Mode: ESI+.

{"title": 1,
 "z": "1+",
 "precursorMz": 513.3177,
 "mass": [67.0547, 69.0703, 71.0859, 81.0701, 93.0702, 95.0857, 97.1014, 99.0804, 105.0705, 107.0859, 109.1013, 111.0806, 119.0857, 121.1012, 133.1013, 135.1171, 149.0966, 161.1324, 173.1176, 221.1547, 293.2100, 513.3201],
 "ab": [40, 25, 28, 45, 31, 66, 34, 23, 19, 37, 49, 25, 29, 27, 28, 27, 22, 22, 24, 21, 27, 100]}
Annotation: C29H46NaO6+; most likely C29H46O6 as [M+Na]+. No structure assigned. A better scan would help confirm this. Eluted at 279 s.
Peak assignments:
- m/z 67.0547 C5H7+
- m/z 69.0703 C5H9+
- m/z 71.0859 C5H11+
- m/z 81.0701 C6H9+
- m/z 93.0702 C7H9+
- m/z 95.0857 C7H11+
- m/z 97.1014 C7H13+
- m/z 99.0804 C6H11O+
- m/z 105.0705 C8H9+
- m/z 107.0859 C8H11+
- m/z 109.1013 C8H13+
- m/z 111.0806 C7H11O+
- m/z 119.0857 C9H11+
- m/z 135.1171 C10H15+
- m/z 149.0966 C10H13O+
- m/z 161.1324 C12H17+
- m/z 173.1176 C9H17O3+
- m/z 221.1547 C14H21O2+
- m/z 513.3201 C29H46NaO6+ (precursor)
Structure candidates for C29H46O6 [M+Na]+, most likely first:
- 12% C=C(C)C(CC(O)C(C)(O)C1CCC2C3=CC(=O)C4CC(O)C(O)CC4(C)C3CCC21C)C(C)O
- 88% none of these

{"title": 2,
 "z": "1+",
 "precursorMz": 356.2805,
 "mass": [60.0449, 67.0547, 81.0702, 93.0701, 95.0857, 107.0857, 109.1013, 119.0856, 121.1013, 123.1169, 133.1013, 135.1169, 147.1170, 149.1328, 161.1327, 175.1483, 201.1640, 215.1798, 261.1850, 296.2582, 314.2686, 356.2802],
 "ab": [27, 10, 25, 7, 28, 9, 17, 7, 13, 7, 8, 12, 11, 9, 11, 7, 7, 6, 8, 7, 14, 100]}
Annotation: C20H38NO4+; most likely C20H37NO4 as [M+H]+. No structure assigned. Eluted at 279 s.
Peak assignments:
- m/z 60.0449 C2H6NO+
- m/z 67.0547 C5H7+
- m/z 81.0702 C6H9+
- m/z 93.0701 C7H9+
- m/z 95.0857 C7H11+
- m/z 107.0857 C8H11+
- m/z 109.1013 C8H13+
- m/z 119.0856 C9H11+
- m/z 123.1169 C9H15+
- m/z 135.1169 C10H15+
- m/z 147.1170 C11H15+
- m/z 149.1328 C11H17+
- m/z 161.1327 C12H17+ loss of C8H21NO4
- m/z 175.1483 C13H19+ loss of C7H19NO4
- m/z 261.1850 C17H25O2+ loss of C3H13NO2
- m/z 296.2582 C18H34NO2+ loss of C2H4O2
- m/z 314.2686 C18H36NO3+ loss of C2H2O
- m/z 356.2802 C20H38NO4+ (precursor)

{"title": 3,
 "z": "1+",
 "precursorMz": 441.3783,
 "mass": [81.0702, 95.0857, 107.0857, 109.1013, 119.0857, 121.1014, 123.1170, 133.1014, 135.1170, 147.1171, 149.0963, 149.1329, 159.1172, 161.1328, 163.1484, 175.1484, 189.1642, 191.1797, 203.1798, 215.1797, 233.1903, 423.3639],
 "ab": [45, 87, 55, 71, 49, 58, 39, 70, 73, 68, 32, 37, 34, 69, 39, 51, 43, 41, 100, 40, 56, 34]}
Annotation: Ranked ion formulas (unconfirmed): C24H49N4O3+ 0.60. Top candidate: [M+H]+ of C24H48N4O3. Under C24H49N4O3+: peaks explained: 233.1903 C16H25O+, 215.1797 C16H23+, 203.1798 C15H23+, 191.1797 C14H23+, 189.1642 C14H21+, 175.1484 C13H19+, 163.1484 C12H19+, 161.1328 C12H17+, 159.1172 C12H15+, 149.1329 C11H17+, 149.0963 C10H13O+, 147.1171 C11H15+, 135.1170 C10H15+, 123.1170 C9H15+, 119.0857 C9H11+, 109.1013 C8H13+, 107.0857 C8H11+, 95.0857 C7H11+, 81.0702 C6H9+. Eluted at 281 s.

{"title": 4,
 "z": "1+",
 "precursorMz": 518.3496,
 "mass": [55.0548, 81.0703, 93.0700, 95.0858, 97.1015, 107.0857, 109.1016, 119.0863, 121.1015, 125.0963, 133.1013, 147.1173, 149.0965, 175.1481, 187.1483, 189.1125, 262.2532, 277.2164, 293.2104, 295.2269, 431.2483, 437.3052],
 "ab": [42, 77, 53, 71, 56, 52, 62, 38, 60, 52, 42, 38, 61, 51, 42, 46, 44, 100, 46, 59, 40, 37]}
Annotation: Tentative composition C30H48NO6+. A better scan would help confirm this. Eluted at 282 s.
Peak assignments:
- m/z 55.0548 C4H7+
- m/z 81.0703 C6H9+
- m/z 93.0700 C7H9+
- m/z 95.0858 C7H11+
- m/z 97.1015 C7H13+
- m/z 107.0857 C8H11+
- m/z 109.1016 C8H13+
- m/z 119.0863 C9H11+
- m/z 125.0963 C8H13O+
- m/z 147.1173 C11H15+
- m/z 149.0965 C10H13O+
- m/z 175.1481 C13H19+
- m/z 187.1483 C14H19+
- m/z 189.1125 C9H17O4+
- m/z 262.2532 C18H32N+
- m/z 277.2164 C18H29O2+
- m/z 293.2104 C18H29O3+
- m/z 295.2269 C18H31O3+
- m/z 437.3052 C29H41O3+ loss of CH7NO3

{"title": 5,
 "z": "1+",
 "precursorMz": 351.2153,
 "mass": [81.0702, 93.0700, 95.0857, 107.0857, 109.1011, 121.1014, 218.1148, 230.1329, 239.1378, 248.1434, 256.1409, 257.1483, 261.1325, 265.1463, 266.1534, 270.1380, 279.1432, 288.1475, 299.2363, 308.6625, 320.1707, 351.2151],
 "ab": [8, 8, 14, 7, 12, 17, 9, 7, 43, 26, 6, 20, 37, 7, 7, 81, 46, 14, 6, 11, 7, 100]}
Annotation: Tentative composition C20H31O5+. A better scan would help confirm this. Much of the strong signal is not assigned to this ion. Eluted at 283 s.

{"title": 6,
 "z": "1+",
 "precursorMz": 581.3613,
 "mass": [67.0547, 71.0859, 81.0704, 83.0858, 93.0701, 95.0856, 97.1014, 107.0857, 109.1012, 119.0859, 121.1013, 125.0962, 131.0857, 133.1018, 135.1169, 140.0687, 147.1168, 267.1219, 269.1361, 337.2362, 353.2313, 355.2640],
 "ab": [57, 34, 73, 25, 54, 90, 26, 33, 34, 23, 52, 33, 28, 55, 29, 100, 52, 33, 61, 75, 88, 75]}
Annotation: Low-mass fragments fit 147.1168 C11H15+, 135.1169 C10H15+, 131.0857 C10H11+, 119.0859 C9H11+, 109.1012 C8H13+, 107.0857 C8H11+, 97.1014 C7H13+, 95.0856 C7H11+, 93.0701 C7H9+, 83.0858 C6H11+, 81.0704 C6H9+, 71.0859 C5H11+, 67.0547 C5H7+. Eluted at 283 s.

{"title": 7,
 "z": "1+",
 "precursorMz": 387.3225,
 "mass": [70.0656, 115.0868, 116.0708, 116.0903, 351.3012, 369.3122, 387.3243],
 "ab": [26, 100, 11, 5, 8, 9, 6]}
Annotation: Tentatively 3-hydroxyhexadecanoyl ornithine, CCCCCCCCCCCCCC(O)CC(=O)NC(CCCN)C(=O)O or a related isomer (C21H42N2O4, [M+H]+). Eluted at 284 s.
Peak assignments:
- m/z 70.0656 C4H8N+
- m/z 115.0868 C5H11N2O+
- m/z 116.0708 C5H10NO2+
- m/z 351.3012 C21H39N2O2+ loss of 2 H2O
- m/z 369.3122 C21H41N2O3+ loss of H2O
- m/z 387.3243 C21H43N2O4+ (precursor)
Structure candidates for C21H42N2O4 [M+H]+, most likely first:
- 56% 3-hydroxyhexadecanoyl ornithine, CCCCCCCCCCCCCC(O)CC(=O)NC(CCCN)C(=O)O
- 44% none of these

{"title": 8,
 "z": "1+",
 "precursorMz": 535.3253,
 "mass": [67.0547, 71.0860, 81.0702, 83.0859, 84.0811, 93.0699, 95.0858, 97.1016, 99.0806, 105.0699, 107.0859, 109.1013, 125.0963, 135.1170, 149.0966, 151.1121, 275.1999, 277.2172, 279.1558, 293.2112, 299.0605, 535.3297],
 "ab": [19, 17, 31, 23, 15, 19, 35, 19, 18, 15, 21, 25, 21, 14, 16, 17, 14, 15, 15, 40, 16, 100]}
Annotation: Low-mass fragments fit 135.1170 C10H15+, 109.1013 C8H13+, 107.0859 C8H11+, 105.0699 C8H9+, 97.1016 C7H13+, 95.0858 C7H11+, 93.0699 C7H9+, 84.0811 C5H10N+, 83.0859 C6H11+, 81.0702 C6H9+, 71.0860 C5H11+, 67.0547 C5H7+. Often a marker: 84.0811 (lysine or pipecolate immonium); isomers are possible. Eluted at 284 s.

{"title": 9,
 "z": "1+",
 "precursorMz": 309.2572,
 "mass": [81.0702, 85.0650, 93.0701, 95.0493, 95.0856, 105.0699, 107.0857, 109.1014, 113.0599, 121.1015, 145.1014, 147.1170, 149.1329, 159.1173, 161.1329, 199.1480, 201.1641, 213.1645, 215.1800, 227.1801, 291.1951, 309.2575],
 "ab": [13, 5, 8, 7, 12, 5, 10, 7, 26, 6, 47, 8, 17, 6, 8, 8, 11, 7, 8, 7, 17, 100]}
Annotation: Low-mass fragments fit 161.1329 C12H17+, 159.1173 C12H15+, 149.1329 C11H17+, 147.1170 C11H15+, 145.1014 C11H13+, 109.1014 C8H13+, 107.0857 C8H11+, 105.0699 C8H9+, 95.0856 C7H11+, 93.0701 C7H9+, 81.0702 C6H9+. Eluted at 285 s.

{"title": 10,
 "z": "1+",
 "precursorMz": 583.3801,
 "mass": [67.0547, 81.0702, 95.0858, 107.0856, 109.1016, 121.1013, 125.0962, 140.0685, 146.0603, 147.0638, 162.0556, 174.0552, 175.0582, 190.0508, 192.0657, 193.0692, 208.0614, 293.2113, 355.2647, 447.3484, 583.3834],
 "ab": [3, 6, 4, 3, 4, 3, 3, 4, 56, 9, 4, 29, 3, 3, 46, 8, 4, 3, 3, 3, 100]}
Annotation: Tentative composition C30H56NaO9+. Another ion of the same compound would help confirm this. Much of the strong signal is not assigned to this ion. Eluted at 285 s.

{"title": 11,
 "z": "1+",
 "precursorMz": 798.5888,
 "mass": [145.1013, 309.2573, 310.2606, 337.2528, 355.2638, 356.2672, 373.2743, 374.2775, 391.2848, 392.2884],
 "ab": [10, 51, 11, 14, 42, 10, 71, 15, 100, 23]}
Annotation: Likely 12-Ketolithocholic acid, CC(CCC(=O)O)C1CCC2C3CCC4CC(O)CCC4(C)C3CC(=O)C12C or a close isomer (C24H38O4, [2M+NH4]+). Another ion of the same compound would help confirm this. Eluted at 286 s.
Peak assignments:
- m/z 145.1013 C11H13+
- m/z 309.2573 C23H33+
- m/z 337.2528 C24H33O+
- m/z 355.2638 C24H35O2+
- m/z 373.2743 C24H37O3+
- m/z 391.2848 C24H39O4+

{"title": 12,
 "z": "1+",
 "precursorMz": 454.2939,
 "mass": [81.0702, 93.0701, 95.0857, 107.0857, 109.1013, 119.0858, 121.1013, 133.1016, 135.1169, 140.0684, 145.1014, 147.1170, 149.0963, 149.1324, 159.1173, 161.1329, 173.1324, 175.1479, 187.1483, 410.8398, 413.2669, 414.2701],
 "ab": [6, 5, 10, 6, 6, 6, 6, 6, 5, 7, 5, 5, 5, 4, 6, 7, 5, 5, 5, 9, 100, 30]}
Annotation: Low-mass fragments fit 161.1329 C12H17+, 159.1173 C12H15+, 119.0858 C9H11+, 109.1013 C8H13+, 107.0857 C8H11+, 95.0857 C7H11+, 81.0702 C6H9+. Eluted at 287 s.

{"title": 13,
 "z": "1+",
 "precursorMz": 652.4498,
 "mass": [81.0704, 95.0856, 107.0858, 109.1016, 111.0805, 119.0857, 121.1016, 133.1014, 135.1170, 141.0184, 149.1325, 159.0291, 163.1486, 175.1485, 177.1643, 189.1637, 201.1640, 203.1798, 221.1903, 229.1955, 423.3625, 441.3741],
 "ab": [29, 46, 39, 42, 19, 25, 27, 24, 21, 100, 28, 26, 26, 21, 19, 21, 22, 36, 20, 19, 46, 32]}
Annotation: Low-mass fragments fit 163.1486 C12H19+, 149.1325 C11H17+, 135.1170 C10H15+, 119.0857 C9H11+, 109.1016 C8H13+, 107.0858 C8H11+, 95.0856 C7H11+, 81.0704 C6H9+. Eluted at 287 s.

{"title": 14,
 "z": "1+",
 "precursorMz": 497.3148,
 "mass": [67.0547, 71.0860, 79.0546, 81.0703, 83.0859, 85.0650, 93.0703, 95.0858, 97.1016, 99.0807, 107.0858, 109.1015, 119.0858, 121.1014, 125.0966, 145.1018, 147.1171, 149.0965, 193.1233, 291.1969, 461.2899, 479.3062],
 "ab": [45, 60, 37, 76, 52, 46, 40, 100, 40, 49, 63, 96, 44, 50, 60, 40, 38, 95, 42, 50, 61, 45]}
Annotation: Mass differences fit H2O to 479.3062. Ranked ion formulas (unconfirmed): C26H46N2O5P+ 0.59; C33H41N2O2+ 0.23. Top candidate: [M+H]+ of C26H45N2O5P. Under C26H46N2O5P+: main product ions: 479.3062 C26H44N2O4P+, 193.1233 C12H17O2+, 149.0965 C10H13O+, 147.1171 C11H15+, 145.1018 C11H13+, 125.0966 C8H13O+, 119.0858 C9H11+, 109.1015 C8H13+, 107.0858 C8H11+, 99.0807 C6H11O+, 97.1016 C7H13+, 95.0858 C7H11+, 93.0703 C7H9+, 85.0650 C5H9O+, 83.0859 C6H11+, 81.0703 C6H9+, 79.0546 C6H7+, 71.0860 C5H11+, 67.0547 C5H7+. Eluted at 288 s.

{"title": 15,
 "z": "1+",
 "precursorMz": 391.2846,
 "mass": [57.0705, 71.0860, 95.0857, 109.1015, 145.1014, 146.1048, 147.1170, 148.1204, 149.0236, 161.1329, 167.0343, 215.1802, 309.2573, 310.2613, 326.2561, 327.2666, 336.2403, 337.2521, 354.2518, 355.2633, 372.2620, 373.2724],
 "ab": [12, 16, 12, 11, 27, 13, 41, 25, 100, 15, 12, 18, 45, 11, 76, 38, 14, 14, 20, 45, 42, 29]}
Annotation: Tentatively 12-Ketolithocholic acid, CC(CCC(=O)O)C1CCC2C3CCC4CC(O)CCC4(C)C3CC(=O)C12C or a related isomer (C24H38O4, [M+H]+). Eluted at 288 s.
Peak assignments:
- m/z 57.0705 C4H9+
- m/z 71.0860 C5H11+
- m/z 95.0857 C7H11+
- m/z 109.1015 C8H13+
- m/z 145.1014 C11H13+
- m/z 147.1170 C11H15+
- m/z 149.0236 C8H5O3+
- m/z 161.1329 C12H17+
- m/z 167.0343 C8H7O4+
- m/z 215.1802 C16H23+ loss of C8H16O4
- m/z 309.2573 C23H33+ loss of CH6O4
- m/z 327.2666 C23H35O+ loss of CH2O2 + H2O
- m/z 337.2521 C24H33O+ loss of 3 H2O
- m/z 355.2633 C24H35O2+ loss of 2 H2O
- m/z 373.2724 C24H37O3+ loss of H2O
Structure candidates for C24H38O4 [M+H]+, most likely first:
- 27% 12-Ketolithocholic acid, CC(CCC(=O)O)C1CCC2C3CCC4CC(O)CCC4(C)C3CC(=O)C12C
- 7% 3beta,7alpha-Dihydroxychol-4-en-24-oic Acid, CC(CCC(=O)O)C1CCC2C3C(O)CC4=CC(O)CCC4(C)C3CCC12C
- 5% 3beta-Hydroxy-11-oxo-5beta-cholan-24-oic Acid, CC(CCC(=O)O)C1CCC2C3CCC4CC(O)CCC4(C)C3C(=O)CC12C
- 4% 7beta-Hydroxy-12-oxo-5beta-cholan-24-oic Acid, CC(CCC(=O)O)C1CCC2C3C(O)CC4CCCCC4(C)C3CC(=O)C12C
- 57% none of these

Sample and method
Source: Mus musculus
Instrument: Q Exactive
Preparation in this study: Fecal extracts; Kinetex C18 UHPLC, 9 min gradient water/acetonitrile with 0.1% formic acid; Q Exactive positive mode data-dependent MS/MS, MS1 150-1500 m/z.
Material: feces
Method: C18 UHPLC, Q Exactive, positive mode
Strain: C57BL/6N
Dataset: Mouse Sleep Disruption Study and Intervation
